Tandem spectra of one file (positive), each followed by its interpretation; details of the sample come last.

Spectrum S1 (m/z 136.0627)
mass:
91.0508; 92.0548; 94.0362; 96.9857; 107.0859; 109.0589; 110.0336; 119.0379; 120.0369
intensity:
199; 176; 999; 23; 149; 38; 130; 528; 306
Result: The ion is C5H6N5+. A better scan would help confirm this. Some main peaks are unassigned, so the spectrum may be mixed. Retention 119 s.

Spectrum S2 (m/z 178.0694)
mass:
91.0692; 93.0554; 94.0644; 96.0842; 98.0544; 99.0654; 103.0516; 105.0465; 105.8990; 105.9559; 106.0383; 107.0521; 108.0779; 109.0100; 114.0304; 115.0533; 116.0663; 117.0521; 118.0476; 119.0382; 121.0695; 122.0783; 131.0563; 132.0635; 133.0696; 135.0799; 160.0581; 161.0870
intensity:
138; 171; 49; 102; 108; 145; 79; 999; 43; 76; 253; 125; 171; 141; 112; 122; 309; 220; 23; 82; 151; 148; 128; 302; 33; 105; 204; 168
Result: Mass differences fit H2O to 160.0581, CH2O2 to 132.0635. Retention 210 s.

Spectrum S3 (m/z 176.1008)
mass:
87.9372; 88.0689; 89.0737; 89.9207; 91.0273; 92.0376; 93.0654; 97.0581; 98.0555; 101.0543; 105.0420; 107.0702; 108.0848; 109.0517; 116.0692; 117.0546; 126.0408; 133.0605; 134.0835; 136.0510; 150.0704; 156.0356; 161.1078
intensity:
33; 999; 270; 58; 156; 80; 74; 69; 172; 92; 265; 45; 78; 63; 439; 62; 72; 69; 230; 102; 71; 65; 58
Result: Small ions: 116.0692 C5H10NO2+. Retention 216 s.

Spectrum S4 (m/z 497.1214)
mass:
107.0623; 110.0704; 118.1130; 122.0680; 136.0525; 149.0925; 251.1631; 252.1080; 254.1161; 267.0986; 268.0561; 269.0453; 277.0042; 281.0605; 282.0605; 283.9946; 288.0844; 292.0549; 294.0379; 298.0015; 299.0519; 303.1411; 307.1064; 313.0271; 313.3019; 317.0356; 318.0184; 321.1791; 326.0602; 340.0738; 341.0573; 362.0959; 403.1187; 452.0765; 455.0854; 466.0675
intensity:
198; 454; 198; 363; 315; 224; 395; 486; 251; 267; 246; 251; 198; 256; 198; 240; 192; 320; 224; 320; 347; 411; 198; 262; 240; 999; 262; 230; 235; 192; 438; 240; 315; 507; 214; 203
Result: Mass differences fit C8H13NO5 to 294.0379. Retention 217 s.

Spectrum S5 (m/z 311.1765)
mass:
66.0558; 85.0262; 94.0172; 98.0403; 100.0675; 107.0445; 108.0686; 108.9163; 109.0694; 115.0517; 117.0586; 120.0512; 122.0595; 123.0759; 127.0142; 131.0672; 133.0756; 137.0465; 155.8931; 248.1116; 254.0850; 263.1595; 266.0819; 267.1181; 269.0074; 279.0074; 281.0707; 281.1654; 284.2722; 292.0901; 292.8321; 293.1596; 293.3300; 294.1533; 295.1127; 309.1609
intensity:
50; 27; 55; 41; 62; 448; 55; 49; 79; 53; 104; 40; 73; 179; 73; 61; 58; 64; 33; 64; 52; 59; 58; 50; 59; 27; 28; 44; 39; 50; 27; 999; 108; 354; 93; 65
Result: Likely formula C19H22N2O2 ([M+H]+, ion C19H23N2O2+). Some main peaks are unassigned, so the spectrum may be mixed. Retention 237 s.

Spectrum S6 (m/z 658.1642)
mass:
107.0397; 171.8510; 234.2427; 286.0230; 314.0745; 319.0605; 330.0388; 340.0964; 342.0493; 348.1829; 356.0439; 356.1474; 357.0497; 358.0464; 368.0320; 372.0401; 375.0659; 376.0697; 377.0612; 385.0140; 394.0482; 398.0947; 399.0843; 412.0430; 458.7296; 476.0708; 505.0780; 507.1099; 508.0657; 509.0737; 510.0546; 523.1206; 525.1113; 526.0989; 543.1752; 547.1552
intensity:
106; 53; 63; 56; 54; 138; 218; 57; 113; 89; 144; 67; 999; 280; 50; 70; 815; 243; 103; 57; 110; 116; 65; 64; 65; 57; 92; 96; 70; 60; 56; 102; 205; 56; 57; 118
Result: Best ion formula, uncertain: C27H32NO18+. Confidence 0.58. Retention 238 s.
Annotated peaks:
  286.0230 C10H8NO9+
  314.0745 C9H16NO11+
  319.0605 C19H11O5+
  340.0964 C22H14NO3+
  348.1829 C19H26NO5+
  368.0320 C7H14NO16+
  372.0401 C10H14NO14+
  394.0482 C9H16NO16+
  398.0947 C13H20NO13+
  399.0843 C24H15O6+
  476.0708 C17H18NO15+ loss of C10H14O3
  505.0780 C19H21O16+ loss of C8H11NO2
  507.1099 C23H23O13+ loss of C4H9NO5
  510.0546 C20H16NO15+ loss of C7H16O3
  525.1113 C19H25O17+ loss of C8H7NO
  543.1752 C24H31O14+ loss of C3HNO4

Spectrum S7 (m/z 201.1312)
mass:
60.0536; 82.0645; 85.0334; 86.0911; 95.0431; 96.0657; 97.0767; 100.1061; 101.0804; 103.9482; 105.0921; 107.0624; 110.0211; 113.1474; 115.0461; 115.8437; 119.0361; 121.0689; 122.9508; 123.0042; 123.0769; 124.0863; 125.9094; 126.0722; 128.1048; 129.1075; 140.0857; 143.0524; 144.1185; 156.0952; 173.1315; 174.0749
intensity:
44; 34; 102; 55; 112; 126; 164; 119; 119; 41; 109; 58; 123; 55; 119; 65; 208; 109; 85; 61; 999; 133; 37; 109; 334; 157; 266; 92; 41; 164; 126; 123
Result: Small ions: 101.0804 C3H9N4+. Retention 262 s.

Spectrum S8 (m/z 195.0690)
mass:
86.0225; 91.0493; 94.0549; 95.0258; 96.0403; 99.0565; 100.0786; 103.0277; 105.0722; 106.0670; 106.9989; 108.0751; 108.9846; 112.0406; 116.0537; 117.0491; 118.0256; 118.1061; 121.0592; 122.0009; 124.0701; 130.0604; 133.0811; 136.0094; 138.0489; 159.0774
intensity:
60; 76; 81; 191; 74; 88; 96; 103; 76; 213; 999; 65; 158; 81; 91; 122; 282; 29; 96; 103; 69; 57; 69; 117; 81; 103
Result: Unknown. Retention 265 s.

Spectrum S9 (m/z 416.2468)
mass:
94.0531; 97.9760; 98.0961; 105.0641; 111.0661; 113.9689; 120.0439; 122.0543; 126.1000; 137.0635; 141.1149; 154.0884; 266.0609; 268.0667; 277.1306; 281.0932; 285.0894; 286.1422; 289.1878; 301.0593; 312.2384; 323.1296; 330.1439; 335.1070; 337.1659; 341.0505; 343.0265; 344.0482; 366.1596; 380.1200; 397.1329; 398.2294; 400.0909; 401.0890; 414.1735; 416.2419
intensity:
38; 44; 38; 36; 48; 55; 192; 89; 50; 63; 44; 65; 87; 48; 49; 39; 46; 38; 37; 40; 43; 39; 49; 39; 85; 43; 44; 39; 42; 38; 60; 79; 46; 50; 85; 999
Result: Small ions: 105.0641 C3H9N2O2+, 98.0961 C6H12N+. Retention 268 s.

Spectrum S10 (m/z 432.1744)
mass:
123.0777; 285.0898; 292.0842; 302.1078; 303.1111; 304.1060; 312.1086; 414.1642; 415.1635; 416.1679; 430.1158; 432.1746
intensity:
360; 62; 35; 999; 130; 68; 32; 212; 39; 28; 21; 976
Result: Mass differences fit H2O to 414.1642. Tentative formulas, best first: C22H24F2N3O4+ (score 0.27, explains 90%); C21H26N3O7+ (score 0.10, explains 87%). Retention 289 s.

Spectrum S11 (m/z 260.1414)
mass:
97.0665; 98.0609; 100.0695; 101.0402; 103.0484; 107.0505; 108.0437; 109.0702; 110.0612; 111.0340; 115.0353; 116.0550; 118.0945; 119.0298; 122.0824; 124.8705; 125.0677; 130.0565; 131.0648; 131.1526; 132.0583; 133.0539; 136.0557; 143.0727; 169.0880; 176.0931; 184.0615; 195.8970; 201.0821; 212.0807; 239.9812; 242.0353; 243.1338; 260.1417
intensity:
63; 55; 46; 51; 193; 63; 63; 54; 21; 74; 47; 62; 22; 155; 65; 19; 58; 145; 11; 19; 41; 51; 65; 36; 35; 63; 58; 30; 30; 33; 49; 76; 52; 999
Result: Small ions: 131.1526 C7H19N2+, 103.0484 C3H7N2O2+, 97.0665 C6H9O+. Retention 304 s.

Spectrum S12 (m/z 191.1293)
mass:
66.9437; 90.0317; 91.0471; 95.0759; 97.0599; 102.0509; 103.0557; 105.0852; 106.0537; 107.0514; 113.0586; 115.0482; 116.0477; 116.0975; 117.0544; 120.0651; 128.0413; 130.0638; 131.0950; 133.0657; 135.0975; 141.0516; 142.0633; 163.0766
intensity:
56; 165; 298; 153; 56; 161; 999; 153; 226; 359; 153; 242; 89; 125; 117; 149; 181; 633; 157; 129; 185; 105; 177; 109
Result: Mass differences fit C2H5NO2 to 116.0975. Small ions: 117.0544 C5H9O3+. Retention 306 s.

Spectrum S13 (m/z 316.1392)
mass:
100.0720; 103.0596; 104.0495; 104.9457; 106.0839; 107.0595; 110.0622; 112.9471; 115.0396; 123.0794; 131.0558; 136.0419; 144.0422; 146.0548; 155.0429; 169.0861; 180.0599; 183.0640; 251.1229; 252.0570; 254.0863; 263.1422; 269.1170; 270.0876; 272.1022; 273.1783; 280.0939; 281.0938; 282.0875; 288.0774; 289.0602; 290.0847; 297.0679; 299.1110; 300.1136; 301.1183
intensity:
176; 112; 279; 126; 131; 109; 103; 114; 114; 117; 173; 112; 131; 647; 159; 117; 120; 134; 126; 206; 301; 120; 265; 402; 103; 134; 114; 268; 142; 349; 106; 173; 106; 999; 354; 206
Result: Best ion formula, uncertain: C15H18N5O3+. A better scan would help confirm this. Confidence 0.58. Retention 307 s.
Annotated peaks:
  104.0495 C7H6N+
  107.0595 C6H7N2+
  115.0396 C5H7O3+
  144.0422 C4H6N3O3+ loss of C11H12N2
  146.0548 C4H8N3O3+ loss of C11H10N2
  169.0861 C9H13O3+ loss of C6H5N5
  270.0876 C14H12N3O3+ loss of CH6N2
  272.1022 C14H14N3O3+ loss of CH4N2
  299.1110 C15H15N4O3+ loss of NH3

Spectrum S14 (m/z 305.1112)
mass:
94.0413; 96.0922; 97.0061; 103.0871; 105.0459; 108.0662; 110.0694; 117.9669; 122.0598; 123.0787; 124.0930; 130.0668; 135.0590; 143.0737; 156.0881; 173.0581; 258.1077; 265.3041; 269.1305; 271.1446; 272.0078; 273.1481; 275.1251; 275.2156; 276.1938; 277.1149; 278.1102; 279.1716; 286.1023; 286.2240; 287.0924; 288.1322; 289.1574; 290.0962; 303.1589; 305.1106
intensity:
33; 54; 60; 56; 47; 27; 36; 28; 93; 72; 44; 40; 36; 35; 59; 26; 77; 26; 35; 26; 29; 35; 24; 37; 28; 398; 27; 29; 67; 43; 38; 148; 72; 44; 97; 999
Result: Mass differences fit CO to 277.1149. Small ions: 103.0871 C4H11N2O+. Retention 313 s.

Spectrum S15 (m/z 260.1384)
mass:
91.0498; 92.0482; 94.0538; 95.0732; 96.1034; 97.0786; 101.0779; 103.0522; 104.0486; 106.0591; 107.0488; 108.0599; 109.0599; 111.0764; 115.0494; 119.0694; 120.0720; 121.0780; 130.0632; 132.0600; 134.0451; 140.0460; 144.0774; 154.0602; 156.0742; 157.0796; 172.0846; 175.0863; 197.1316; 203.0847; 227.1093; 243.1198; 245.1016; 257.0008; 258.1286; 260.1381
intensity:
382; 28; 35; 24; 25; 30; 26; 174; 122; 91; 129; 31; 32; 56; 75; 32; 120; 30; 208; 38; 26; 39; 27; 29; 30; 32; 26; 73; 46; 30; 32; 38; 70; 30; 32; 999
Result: Not annotated. Retention 314 s.

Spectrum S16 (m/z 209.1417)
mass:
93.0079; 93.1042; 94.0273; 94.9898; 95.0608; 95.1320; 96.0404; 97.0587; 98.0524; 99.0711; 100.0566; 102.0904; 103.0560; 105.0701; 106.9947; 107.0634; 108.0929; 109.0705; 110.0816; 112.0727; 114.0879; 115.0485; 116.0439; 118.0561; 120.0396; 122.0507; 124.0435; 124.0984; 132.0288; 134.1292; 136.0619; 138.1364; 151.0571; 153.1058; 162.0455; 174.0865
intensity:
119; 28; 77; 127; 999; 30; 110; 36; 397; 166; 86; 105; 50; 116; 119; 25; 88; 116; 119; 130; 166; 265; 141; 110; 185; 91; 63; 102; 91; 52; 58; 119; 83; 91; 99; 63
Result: Small ions: 134.1292 C5H16N3O+. Retention 324 s.

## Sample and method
Listed for the study as a whole: Salinispora, Pseudomonas stutzeri, Pseudomonas plecoglossicida, Bacillus velezensis
Mass spectrometer: micrOTOF-Q II
Preparation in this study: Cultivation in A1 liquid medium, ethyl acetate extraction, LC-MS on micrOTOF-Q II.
Material: culture extract
Medium: A1 liquid medium
Extract: ethyl acetate
Data set: Dataset Creation from GNPS Molcular Networking - LOTE03
